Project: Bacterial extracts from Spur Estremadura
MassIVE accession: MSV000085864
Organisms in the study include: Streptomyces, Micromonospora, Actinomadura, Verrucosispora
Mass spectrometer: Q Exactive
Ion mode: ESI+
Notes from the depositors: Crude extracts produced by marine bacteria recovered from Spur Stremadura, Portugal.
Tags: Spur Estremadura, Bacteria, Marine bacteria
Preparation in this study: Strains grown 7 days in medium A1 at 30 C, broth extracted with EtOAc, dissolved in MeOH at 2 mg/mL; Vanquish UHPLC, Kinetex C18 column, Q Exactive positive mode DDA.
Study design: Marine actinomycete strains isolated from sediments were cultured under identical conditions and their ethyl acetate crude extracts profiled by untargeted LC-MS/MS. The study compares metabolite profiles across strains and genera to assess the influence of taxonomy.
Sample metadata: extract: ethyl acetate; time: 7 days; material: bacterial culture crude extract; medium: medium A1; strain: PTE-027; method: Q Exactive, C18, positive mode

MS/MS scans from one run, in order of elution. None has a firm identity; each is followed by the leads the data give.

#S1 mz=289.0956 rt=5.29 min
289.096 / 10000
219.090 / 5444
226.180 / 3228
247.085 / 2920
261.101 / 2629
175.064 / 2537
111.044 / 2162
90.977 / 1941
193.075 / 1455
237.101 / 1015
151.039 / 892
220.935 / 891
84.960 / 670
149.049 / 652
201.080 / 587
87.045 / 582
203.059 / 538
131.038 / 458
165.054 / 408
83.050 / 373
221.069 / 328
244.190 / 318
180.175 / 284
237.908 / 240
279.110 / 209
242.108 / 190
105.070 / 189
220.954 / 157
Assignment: Likely calcium adduct ion: CaC11H21O6+. (p = 0.55)

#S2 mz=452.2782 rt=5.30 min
398.305 / 10000
337.252 / 3188 "C24H33O+"
105.070 / 2061 "C8H9+"
416.317 / 2037
143.086 / 1997 "C11H11+"
131.086 / 1960 "C10H11+"
157.101 / 1747 "C12H13+"
199.149 / 1631 "C15H19+"
119.086 / 1589 "C9H11+"
209.133 / 1526 "C16H17+"
144.102 / 1504 "C7H14NO2+"
107.086 / 1501 "C8H11+"
319.242 / 1482 "C24H31+"
145.101 / 1425 "C11H13+"
171.117 / 1356 "C13H15+"
91.055 / 1236 "C7H7+"
159.117 / 1227 "C12H15+"
452.280 / 1217 "precursor"
133.101 / 1191 "C10H13+"
79.055 / 1185 "C6H7+"
81.070 / 1179 "C6H9+"
169.101 / 1155 "C13H13+"
93.070 / 1088 "C7H9+"
107.049 / 1082 "C7H7O+"
213.164 / 1051 "C16H21+"
144.081 / 1038 "C10H10N+"
183.117 / 998 "C14H15+"
231.150 / 991
Assignment: Ion C28H38NO4+, likely [M+H]+ of C28H37NO4; structure open. This scan alone may not settle the call. (p = 0.82)

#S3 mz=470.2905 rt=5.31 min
131.086 / 10000 "C10H11+"
105.070 / 8799 "C8H9+"
157.101 / 7222 "C12H13+"
143.086 / 7197 "C11H11+"
107.086 / 7183 "C8H11+"
145.101 / 6646 "C11H13+"
93.070 / 6377 "C7H9+"
119.086 / 6201 "C9H11+"
91.055 / 5840 "C7H7+"
79.055 / 5757 "C6H7+"
107.050 / 5620 "C7H7O+"
173.132 / 4988 "C13H17+"
81.070 / 4924 "C6H9+"
95.050 / 4783 "C6H7O+"
133.101 / 4744 "C10H13+"
84.081 / 4368 "C5H10N+"
129.070 / 4170 "C10H9+"
155.085 / 4089 "C12H11+"
171.116 / 3926 "C13H15+"
181.101 / 3735 "C14H13+"
169.101 / 3689 "C13H13+"
135.080 / 3667 "C9H11O+"
117.070 / 3599 "C9H9+"
197.132 / 3555 "C15H17+"
183.117 / 3540 "C14H15+"
147.080 / 3496 "C10H11O+"
133.065 / 3494 "C9H9O+"
145.065 / 3394 "C10H9O+"
Assignment: [M+H]+ of C28H39NO5; a weak lead is CC1=CC=CC=CC(O)CC(O)C(O)C(O)C(C)C=CC=CC=CC(=O)NC(C)CC=CC=C1 or something close to it. (p = 0.50)

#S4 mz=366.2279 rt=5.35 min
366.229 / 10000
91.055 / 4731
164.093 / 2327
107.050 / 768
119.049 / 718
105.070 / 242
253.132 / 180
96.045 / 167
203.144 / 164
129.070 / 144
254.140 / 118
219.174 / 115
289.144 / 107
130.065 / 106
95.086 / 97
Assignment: By mass alone: 107.050 C7H7O+, 105.070 C8H9+, 91.055 C7H7+. Possible markers: 91.055 (benzyl or tropylium).

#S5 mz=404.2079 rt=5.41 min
91.055 / 10000 "C7H7+"
147.065 / 2817 "C6H11O4+"
111.044 / 2103 "C6H7O2+"
291.170 / 1484
359.149 / 1456 "C20H23O6+"
121.065 / 1228 "C8H9O+"
107.049 / 1187 "C7H7O+"
105.034 / 1079 "C7H5O+"
129.055 / 977 "C6H9O3+"
253.107 / 768 "C13H17O5+"
404.207 / 768 "precursor"
341.260 / 734
83.050 / 695 "C5H7O+"
120.081 / 640
81.034 / 615 "C5H5O+"
233.128 / 573
180.102 / 573 "C10H14NO2+"
127.039 / 569 "C6H7O3+"
251.092 / 437 "C13H15O5+"
97.029 / 381
85.029 / 372
153.128 / 357
341.139 / 335
183.138 / 329
249.159 / 329
323.252 / 309
138.091 / 288
216.102 / 246
Assignment: Tentative composition C22H30NO6+. (p = 0.63)

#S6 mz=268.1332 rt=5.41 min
131.049 / 10000 "C9H7O+ (*C(=O)C=Cc1ccccc1)"
121.065 / 3425 "C8H9O+ (*CCc1ccc(O)cc1)"
268.133 / 1464 "precursor"
84.081 / 1015 "C5H10N+"
103.055 / 742 "C8H7+ (*C=Cc1ccccc1)"
227.124 / 560
227.140 / 520
86.097 / 443 "C5H12N+"
93.070 / 254
Assignment: Likely N-trans-cinnamoyltyramine, O=C(C=Cc1ccccc1)NCCc1ccc(O)cc1 (C17H17NO2, [M+H]+). Likely class: Cinnamic acids and derivatives. (p = 0.72).
Ranked candidates for C17H17NO2 [M+H]+: N-trans-cinnamoyltyramine, O=C(C=Cc1ccccc1)NCCc1ccc(O)cc1 72%; other 28%

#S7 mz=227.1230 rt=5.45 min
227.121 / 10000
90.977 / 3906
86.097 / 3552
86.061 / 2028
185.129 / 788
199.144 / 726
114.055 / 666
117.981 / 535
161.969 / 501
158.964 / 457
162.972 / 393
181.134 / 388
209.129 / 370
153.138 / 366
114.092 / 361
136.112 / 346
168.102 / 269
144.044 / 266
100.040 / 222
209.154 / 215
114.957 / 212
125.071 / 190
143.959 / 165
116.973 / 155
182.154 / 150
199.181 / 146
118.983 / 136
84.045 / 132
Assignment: By mass alone: 153.138 C9H17N2+, 136.112 C9H14N+, 114.092 C6H12NO+, 86.097 C5H12N+, 86.061 C4H8NO+. Possible markers: 86.097 (leucine or isoleucine immonium).

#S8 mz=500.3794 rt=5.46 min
117.091 / 10000 "C6H13O2+"
175.133 / 4763 "C9H19O3+"
459.308 / 1635
233.175 / 1526 "C12H25O4+"
115.076 / 1155 "C6H11O2+"
483.352 / 959 "C24H51O9+"
432.298 / 627
99.081 / 542 "C6H11O+"
219.175 / 488 "C15H23O+"
167.093 / 404
291.217 / 363
251.185 / 343
101.096 / 302
282.084 / 263
309.227 / 254
264.074 / 252
157.122 / 246
236.079 / 219
97.065 / 213
Assignment: Likely PPG (8), CC(O)COC(C)COC(C)COC(C)COC(C)COC(C)COC(C)COC(C)CO (C24H50O9, [M+NH4]+). Likely class: Organooxygen compounds. (p = 0.76).
Ranked candidates for C24H50O9 [M+NH4]+: PPG (8), CC(O)COC(C)COC(C)COC(C)COC(C)COC(C)COC(C)COC(C)CO 76%; OCCCOCCCOCCCOCCCOCCCOCCCOCCCOCCCO 5%; CC(O)COC(C)COC(C)COC(C)COCC(C)OCC(C)OCC(C)OCC(C)O 4%; other 15%

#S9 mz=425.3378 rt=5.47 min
354.279 / 10000 "C24H36NO+"
337.252 / 5640
372.290 / 3918 "C24H38NO2+"
319.242 / 2479
209.132 / 1282 "C16H17+"
408.310 / 1255 "C24H42NO4+"
227.143 / 946 "C16H19O+"
390.300 / 855 "C24H40NO3+"
213.164 / 758 "C16H21+"
100.075 / 730
199.148 / 512 "C15H19+"
227.178 / 504 "C17H23+"
159.117 / 446 "C12H15+"
211.148 / 370
225.164 / 361
241.195 / 300
185.132 / 284
295.241 / 244
237.164 / 226
293.226 / 223
223.148 / 219
241.159 / 212
157.101 / 211
336.270 / 209
107.084 / 206
145.101 / 204
Assignment: Tentatively CC(CCC(N)=O)C1CCC2C3C(O)CC4CC(O)CCC4(C)C3CC(O)C12C (C24H41NO4, [M+NH4]+). (p = 0.57).
Ranked candidates for C24H41NO4 [M+NH4]+: CC(CCC(N)=O)C1CCC2C3C(O)CC4CC(O)CCC4(C)C3CC(O)C12C 57%; other 43%

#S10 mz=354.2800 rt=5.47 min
354.281 / 10000 "precursor"
337.252 / 8848 "C24H33O+"
319.242 / 4153 "C24H31+"
209.132 / 2396 "C16H17+"
227.143 / 2135 "C16H19O+"
213.164 / 1989 "C16H21+"
100.076 / 1949 "C5H10NO+"
159.117 / 1519 "C12H15+"
199.148 / 1493 "C15H19+"
227.179 / 1135 "C17H23+"
248.901 / 1070
132.102 / 1065
295.242 / 961 "C22H31+"
241.195 / 930 "C18H25+"
211.148 / 929 "C16H19+"
95.086 / 889 "C7H11+"
225.164 / 886 "C17H21+"
119.086 / 874 "C9H11+"
133.101 / 874 "C10H13+"
107.086 / 848 "C8H11+"
145.101 / 807 "C11H13+"
185.132 / 802 "C14H17+"
224.038 / 778
157.101 / 704 "C12H13+"
121.102 / 668 "C9H13+"
173.132 / 659 "C13H17+"
147.117 / 630 "C11H15+"
171.117 / 618 "C13H15+"
Assignment: Tentatively CC(CCC(N)=O)C1CCC2=C3CCC4CC(O)CCC4(C)C3CC(O)C21C (C24H39NO3, [M+H-2H2O]+). Likely class: Steroids and steroid derivatives. (p = 0.66).
Ranked candidates for C24H39NO3 [M+H-2H2O]+: CC(CCC(N)=O)C1CCC2=C3CCC4CC(O)CCC4(C)C3CC(O)C21C 66%; CC(CCC(N)=O)C1CCC2C3C(=O)CC4CC(O)CCC4(C)C3CCC12C 4%; other 30%

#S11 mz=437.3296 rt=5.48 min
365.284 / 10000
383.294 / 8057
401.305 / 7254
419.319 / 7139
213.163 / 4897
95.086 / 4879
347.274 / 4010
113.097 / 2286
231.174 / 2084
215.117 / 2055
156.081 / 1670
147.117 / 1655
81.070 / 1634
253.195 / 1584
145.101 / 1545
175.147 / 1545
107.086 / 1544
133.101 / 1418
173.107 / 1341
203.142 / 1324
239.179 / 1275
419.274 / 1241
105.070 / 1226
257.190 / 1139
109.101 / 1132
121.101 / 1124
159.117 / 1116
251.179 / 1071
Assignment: Losses from the precursor: H2O to 419.319. By mass alone: 173.107 C11H13N2+, 159.117 C12H15+, 156.081 C11H10N+, 147.117 C11H15+, 145.101 C11H13+, 133.101 C10H13+, 121.101 C9H13+, 113.097 C7H13O+, 109.101 C8H13+, 107.086 C8H11+, 105.070 C8H9+, 95.086 C7H11+, 81.070 C6H9+.

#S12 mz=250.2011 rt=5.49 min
111.044 / 10000 "C6H7O2+"
87.045 / 2656 "C4H7O2+"
83.050 / 2435 "C5H7O+"
131.049 / 2363
209.130 / 1921
122.069 / 1699
121.065 / 1510 "C8H9O+"
226.955 / 1493
208.944 / 1410
203.938 / 1119
138.091 / 934
226.922 / 921
91.924 / 913
105.070 / 752 "C8H9+"
227.081 / 740
84.961 / 636
185.928 / 616
105.034 / 609
79.086 / 548
Assignment: Ion C12H28NO4+, likely [M+NH4]+ of C12H24O4; structure open. This scan alone may not settle the call. (p = 0.73).
Ranked candidates for C12H24O4 [M+NH4]+: 2-(2-hexoxyethoxy)ethyl acetate, CCCCCCOCCOCCOC(C)=O (in silico) 11%; other 89%

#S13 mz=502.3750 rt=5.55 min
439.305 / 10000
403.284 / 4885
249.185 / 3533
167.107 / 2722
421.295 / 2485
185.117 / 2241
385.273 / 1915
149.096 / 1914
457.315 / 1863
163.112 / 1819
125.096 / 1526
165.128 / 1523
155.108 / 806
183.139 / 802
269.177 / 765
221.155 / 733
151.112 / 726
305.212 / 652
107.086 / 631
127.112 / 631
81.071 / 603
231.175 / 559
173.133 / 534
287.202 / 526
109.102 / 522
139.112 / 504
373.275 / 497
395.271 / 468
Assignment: Losses from the precursor: C2H7N to 457.315. Ranked ion formulas (unconfirmed): C27H52NO7+ (score 0.74, explains 97%). If C27H52NO7+: fragments: 457.315 C25H45O7+, 439.305 C25H43O6+, 421.295 C25H41O5+, 403.284 C25H39O4+, 385.273 C25H37O3+, 373.275 C24H37O3+, 249.185 C16H25O2+, 231.175 C16H23O+, 221.155 C14H21O2+, 185.117 C10H17O3+, 183.139 C11H19O2+, 173.133 C13H17+, 167.107 C10H15O2+, 165.128 C11H17O+, 163.112 C11H15O+, 155.108 C9H15O2+, 151.112 C10H15O+, 149.096 C10H13O+, 139.112 C9H15O+, 127.112 C8H15O+, 125.096 C8H13O+, 109.102 C8H13+, 107.086 C8H11+, 81.071 C6H9+.

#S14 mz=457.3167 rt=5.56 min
403.284 / 10000 "C25H39O4+"
439.306 / 9863 "C25H43O6+"
167.107 / 8604 "C10H15O2+"
249.185 / 7007 "C16H25O2+"
163.112 / 6782 "C11H15O+"
149.096 / 5093 "C10H13O+"
185.117 / 4805 "C10H17O3+"
165.127 / 4473 "C11H17O+"
421.296 / 3896 "C25H41O5+"
385.275 / 3047 "C25H37O3+"
107.086 / 2781 "C8H11+"
109.101 / 2465 "C8H13+"
411.183 / 2355
183.138 / 2255 "C11H19O2+"
174.091 / 2147
127.112 / 2139 "C8H15O+"
125.096 / 2123 "C8H13O+"
81.070 / 2073 "C6H9+"
155.107 / 2045 "C9H15O2+"
373.272 / 1986
221.154 / 1903 "C14H21O2+"
93.070 / 1790 "C7H9+"
231.174 / 1737 "C16H23O+"
121.101 / 1575 "C9H13+"
137.096 / 1508 "C9H13O+"
233.153 / 1465 "C15H21O2+"
105.070 / 1426 "C8H9+"
305.211 / 1426
Assignment: Tentative composition C25H45O7+. (p = 0.85)

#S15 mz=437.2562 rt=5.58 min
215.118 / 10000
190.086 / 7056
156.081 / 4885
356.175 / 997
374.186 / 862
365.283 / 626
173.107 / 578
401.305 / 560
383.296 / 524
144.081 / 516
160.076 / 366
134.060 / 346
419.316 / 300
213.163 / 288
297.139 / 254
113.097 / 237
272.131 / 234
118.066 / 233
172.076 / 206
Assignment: By mass alone: 173.107 C11H13N2+, 156.081 C11H10N+, 144.081 C10H10N+.
